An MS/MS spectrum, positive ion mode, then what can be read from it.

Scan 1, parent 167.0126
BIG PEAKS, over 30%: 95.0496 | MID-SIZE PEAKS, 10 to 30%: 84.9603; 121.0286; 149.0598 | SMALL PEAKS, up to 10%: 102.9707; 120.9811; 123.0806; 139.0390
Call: Reads as inorganic or metal-containing ion. A better scan would help confirm this. Eluted at 334 s.

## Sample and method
Source: Homo sapiens
MS platform: Q Exactive
Extract: methanol-water (4:1)
Clinical group: healthy
Material: cerebrospinal fluid
Method: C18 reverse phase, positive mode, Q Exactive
Project: Metabolomic analysis of Alzheimers Disease
MassIVE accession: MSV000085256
